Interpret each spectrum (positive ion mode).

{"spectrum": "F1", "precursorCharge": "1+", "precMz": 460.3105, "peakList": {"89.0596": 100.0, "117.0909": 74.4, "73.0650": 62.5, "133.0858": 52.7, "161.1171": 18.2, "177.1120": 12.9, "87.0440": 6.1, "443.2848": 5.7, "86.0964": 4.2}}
[M+NH4]+ of C20H42O10, probably PEG-10EO, CCOCCOCCOCCOCCOCCOCCOCCOCCOCCO. Class: Organooxygen compounds. Estimated probability 0.74. Eluted at 3.1 min.
Fragment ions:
- 73.0650 C4H9O+ from *CCOCC
- 87.0440 C4H7O2+
- 89.0596 C4H9O2+
- 117.0909 C6H13O2+ from *CCOCCOCC
- 161.1171 C8H17O3+ from *CCOCCOCCOCC
- 177.1120 C8H17O4+
- 443.2848 C20H43O10+
Possible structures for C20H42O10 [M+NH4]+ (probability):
- PEG-10EO, CCOCCOCCOCCOCCOCCOCCOCCOCCOCCO, p=0.74
- not listed, p=0.26

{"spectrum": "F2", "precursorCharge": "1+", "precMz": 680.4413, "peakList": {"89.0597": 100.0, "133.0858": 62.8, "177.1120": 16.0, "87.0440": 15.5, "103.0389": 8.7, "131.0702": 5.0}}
Likely formula C30H62O15 ([M+NH4]+, ion C30H66NO15+). Class: Organooxygen compounds. Estimated probability 0.87. Eluted at 3.1 min.
Fragment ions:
- 87.0440 C4H7O2+
- 89.0597 C4H9O2+
- 103.0389 C4H7O3+
- 131.0702 C6H11O3+
- 177.1120 C8H17O4+
Possible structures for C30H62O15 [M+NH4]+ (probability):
- CCOCCOCCOCCOCCOCCOCCOCCOCCOCCOCCOCCOCCOCCOCCO, p=0.43
- OCCOCCOCCOCCOCCOCCOCCCCOCCOCCOCCOCCOCCOCCOCCO, p=0.17
- not listed, p=0.40

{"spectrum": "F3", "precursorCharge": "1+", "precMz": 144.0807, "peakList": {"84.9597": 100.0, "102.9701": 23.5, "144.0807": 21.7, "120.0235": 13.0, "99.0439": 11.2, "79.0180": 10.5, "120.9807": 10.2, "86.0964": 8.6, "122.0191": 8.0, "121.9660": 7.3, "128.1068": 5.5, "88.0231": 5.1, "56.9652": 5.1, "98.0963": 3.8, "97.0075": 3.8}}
Best ion formula, uncertain: C10H10N+. Some main peaks are unassigned, so the spectrum may be mixed. Eluted at 3.1 min.

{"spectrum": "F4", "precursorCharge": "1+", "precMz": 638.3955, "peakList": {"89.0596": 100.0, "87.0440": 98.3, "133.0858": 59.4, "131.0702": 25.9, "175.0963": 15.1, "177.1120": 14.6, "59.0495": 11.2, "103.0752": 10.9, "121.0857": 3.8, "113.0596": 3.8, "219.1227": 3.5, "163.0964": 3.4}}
Likely formula C27H56O15 ([M+NH4]+, ion C27H60NO15+). Estimated probability 0.72. Eluted at 3.1 min.
Fragment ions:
- 59.0495 C3H7O+
- 87.0440 C4H7O2+
- 89.0596 C4H9O2+
- 103.0752 C5H11O2+
- 131.0702 C6H11O3+
- 175.0963 C8H15O4+
- 177.1120 C8H17O4+

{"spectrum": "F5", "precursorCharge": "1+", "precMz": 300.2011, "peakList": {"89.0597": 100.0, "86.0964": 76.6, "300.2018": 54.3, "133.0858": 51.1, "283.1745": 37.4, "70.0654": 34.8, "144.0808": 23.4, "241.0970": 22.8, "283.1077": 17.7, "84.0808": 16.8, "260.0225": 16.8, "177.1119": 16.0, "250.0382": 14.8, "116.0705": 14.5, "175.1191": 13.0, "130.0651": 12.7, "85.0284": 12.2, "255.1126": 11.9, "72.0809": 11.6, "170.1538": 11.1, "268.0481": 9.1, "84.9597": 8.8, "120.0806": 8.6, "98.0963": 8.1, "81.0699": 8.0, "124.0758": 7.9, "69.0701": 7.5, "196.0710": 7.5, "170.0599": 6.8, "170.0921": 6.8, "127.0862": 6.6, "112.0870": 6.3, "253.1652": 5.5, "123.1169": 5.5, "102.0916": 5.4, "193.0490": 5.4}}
Best ion formula, uncertain: C12H30NO7+. Estimated probability 0.70. Eluted at 3.1 min.
Fragment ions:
- 69.0701 C5H9+
- 81.0699 C6H9+
- 85.0284 C4H5O2+
- 89.0597 C4H9O2+
- 123.1169 C9H15+
- 170.1538 C10H20NO+
- 253.1652 C11H25O6+
- 283.1745 C12H27O7+
- 300.2018 C12H30NO7+ precursor

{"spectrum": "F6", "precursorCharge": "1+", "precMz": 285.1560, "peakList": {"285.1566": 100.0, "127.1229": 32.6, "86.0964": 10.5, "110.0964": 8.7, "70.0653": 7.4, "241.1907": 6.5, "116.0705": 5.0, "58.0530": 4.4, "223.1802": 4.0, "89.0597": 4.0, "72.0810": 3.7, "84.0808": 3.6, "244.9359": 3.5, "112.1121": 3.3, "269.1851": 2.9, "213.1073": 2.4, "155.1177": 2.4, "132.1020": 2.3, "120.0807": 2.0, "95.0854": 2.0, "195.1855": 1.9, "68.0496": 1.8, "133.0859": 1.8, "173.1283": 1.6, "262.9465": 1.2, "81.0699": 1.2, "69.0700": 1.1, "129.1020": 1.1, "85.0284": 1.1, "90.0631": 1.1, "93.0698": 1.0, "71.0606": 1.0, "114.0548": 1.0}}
[M+Na]+ of C15H22N2O2; best candidate, uncertain: N1-acetyl-N7-phenylacetyl cadaverine, CC(=O)NCCCCCNC(=O)Cc1ccccc1. This ion alone may not settle the call. Estimated probability 0.56. Eluted at 3.1 min.
Fragment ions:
- 68.0496 C4H6N+
- 70.0653 C4H8N+
- 72.0810 C4H10N+
- 84.0808 C5H10N+
- 86.0964 C5H12N+
- 95.0854 C7H11+
- 110.0964 C7H12N+
- 112.1121 C7H14N+
- 116.0705 C5H10NO2+
- 120.0807 C8H10N+
- 127.1229 C7H15N2+
- 132.1020 C6H14NO2+
- 155.1177 C8H15N2O+
- 173.1283 C8H17N2O2+
- 285.1566 C15H22N2NaO2+ precursor

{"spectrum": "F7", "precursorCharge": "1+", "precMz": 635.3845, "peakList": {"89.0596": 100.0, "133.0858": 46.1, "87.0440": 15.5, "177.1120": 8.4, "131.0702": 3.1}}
[M+H]+ of C28H58O15, probably HO-PEG14-OH, OCCOCCOCCOCCOCCOCCOCCOCCOCCOCCOCCOCCOCCOCCO. Class: Organooxygen compounds. Estimated probability 0.83. Eluted at 3.1 min.
Fragment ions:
- 87.0440 C4H7O2+
- 89.0596 C4H9O2+ from *CCOCCO
- 177.1120 C8H17O4+ from *CCOCCOCCOCCO
Possible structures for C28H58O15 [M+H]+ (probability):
- HO-PEG14-OH, OCCOCCOCCOCCOCCOCCOCCOCCOCCOCCOCCOCCOCCOCCO, p=0.83
- not listed, p=0.17

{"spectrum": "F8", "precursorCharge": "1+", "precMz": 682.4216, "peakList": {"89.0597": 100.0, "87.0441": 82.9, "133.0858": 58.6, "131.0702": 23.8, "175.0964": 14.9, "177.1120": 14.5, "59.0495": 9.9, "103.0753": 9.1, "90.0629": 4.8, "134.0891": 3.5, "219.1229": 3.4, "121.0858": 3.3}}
Likely formula C29H60O16 ([M+NH4]+, ion C29H64NO16+). Estimated probability 0.76. Eluted at 3.2 min.
Fragment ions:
- 59.0495 C3H7O+
- 87.0441 C4H7O2+
- 89.0597 C4H9O2+
- 103.0753 C5H11O2+
- 131.0702 C6H11O3+
- 175.0964 C8H15O4+
- 177.1120 C8H17O4+

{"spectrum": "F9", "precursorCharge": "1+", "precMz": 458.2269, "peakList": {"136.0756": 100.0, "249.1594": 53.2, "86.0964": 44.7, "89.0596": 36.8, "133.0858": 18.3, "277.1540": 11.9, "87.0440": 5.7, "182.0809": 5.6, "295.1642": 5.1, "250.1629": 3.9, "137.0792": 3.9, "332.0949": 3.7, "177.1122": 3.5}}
Likely formula C24H31N3O6 ([M+H]+, ion C24H32N3O6+). Class: Polypeptides. Estimated probability 0.98. Eluted at 3.1 min.
Fragment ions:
- 86.0964 C5H12N+
- 87.0440 C4H7O2+
- 136.0756 C8H10NO+
- 182.0809 C9H12NO3+
- 249.1594 C14H21N2O2+
- 277.1540 C15H21N2O3+
- 295.1642 C15H23N2O4+
Possible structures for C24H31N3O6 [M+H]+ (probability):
- Tyr-Leu-Tyr, CC(C)CC(NC(=O)C(N)Cc1ccc(O)cc1)C(=O)NC(Cc1ccc(O)cc1)C(=O)O, p=0.24
- not listed, p=0.76

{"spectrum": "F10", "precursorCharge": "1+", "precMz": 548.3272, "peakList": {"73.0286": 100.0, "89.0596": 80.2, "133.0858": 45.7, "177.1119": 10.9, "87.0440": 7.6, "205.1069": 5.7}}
Likely formula C23H46O13 ([M+NH4]+, ion C23H50NO13+). Class: Carboxylic acids and derivatives. Estimated probability 0.88. Eluted at 3.1 min.
Fragment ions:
- 73.0286 C3H5O2+
- 87.0440 C4H7O2+
- 89.0596 C4H9O2+
- 177.1119 C8H17O4+
- 205.1069 C9H17O5+
Possible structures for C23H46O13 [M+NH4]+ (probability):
- O=COCCOCCOCCOCCOCCOCCOCCOCCOCCOCCOCCO (in silico), p=0.20
- not listed, p=0.80

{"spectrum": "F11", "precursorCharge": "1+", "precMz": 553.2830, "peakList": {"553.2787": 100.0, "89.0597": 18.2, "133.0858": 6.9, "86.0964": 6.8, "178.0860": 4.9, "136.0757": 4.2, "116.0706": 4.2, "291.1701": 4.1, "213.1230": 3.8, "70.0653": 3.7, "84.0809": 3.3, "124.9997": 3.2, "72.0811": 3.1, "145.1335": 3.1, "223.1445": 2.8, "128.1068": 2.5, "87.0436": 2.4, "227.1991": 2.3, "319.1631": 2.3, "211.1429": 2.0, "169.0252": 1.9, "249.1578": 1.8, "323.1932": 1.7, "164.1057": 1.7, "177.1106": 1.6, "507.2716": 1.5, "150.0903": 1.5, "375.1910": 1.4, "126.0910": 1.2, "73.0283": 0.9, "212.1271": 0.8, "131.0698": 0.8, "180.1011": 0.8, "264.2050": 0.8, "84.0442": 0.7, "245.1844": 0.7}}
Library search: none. Formula candidates: C24H42N4NaO9+ (score 0.09, explains 96%). Small ions: 145.1335 C7H17N2O+, 136.0757 C8H10NO+, 128.1068 C7H14NO+, 116.0706 C5H10NO2+, 89.0597 C4H9O2+, 87.0436 C4H7O2+, 86.0964 C5H12N+, 84.0809 C5H10N+, 72.0811 C4H10N+, 70.0653 C4H8N+. Often a marker: 136.0757 (tyrosine immonium), 89.0597 (polyethylene glycol unit), 86.0964 (leucine or isoleucine immonium); isomers are possible. Eluted at 3.1 min.

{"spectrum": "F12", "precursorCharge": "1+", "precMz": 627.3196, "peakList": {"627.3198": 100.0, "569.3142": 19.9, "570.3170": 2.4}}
Best ion formula, uncertain: C26H52NaO15+. This scan alone may not settle the call. Estimated probability 0.70. Eluted at 3.1 min.

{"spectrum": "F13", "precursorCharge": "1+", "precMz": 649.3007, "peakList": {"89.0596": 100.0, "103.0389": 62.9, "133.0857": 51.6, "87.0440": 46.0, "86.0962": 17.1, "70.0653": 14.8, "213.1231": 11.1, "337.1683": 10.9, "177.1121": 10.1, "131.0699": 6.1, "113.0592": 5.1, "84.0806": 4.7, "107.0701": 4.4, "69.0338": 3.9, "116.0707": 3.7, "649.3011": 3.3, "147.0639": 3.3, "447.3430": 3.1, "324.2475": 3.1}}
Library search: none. Formula candidates: C25H49N2O17+ (score 0.30, explains 93%). Small ions: 103.0389 C4H7O3+, 89.0596 C4H9O2+, 87.0440 C4H7O2+, 86.0962 C5H12N+, 70.0653 C4H8N+. Often a marker: 89.0596 (polyethylene glycol unit), 86.0962 (leucine or isoleucine immonium); isomers are possible. Eluted at 3.1 min.

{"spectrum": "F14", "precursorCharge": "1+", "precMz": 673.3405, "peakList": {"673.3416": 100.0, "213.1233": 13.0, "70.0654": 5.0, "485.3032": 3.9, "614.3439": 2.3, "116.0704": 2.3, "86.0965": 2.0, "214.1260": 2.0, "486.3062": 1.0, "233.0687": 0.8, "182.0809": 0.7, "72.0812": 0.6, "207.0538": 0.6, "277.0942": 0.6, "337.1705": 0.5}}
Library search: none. Formula: undetermined. Small ions: 116.0704 C5H10NO2+, 86.0965 C5H12N+, 70.0654 C4H8N+. Often a marker: 86.0965 (leucine or isoleucine immonium), 70.0654 (proline immonium); isomers are possible. Eluted at 3.1 min.

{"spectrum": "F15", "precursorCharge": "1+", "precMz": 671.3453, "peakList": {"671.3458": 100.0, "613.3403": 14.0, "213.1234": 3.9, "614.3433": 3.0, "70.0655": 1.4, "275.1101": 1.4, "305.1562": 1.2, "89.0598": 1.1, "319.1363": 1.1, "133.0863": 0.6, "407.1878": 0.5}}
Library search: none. Formula: undetermined. Small ions: 89.0598 C4H9O2+, 70.0655 C4H8N+. Eluted at 3.1 min.

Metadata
Species: Homo sapiens
Acquired on: Q Exactive
Study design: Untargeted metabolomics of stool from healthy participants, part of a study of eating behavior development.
Material: stool
Extract: ethanol-water (9:1)
Clinical group: healthy
Method: C18 RP-UHPLC, Q Exactive, positive mode
Data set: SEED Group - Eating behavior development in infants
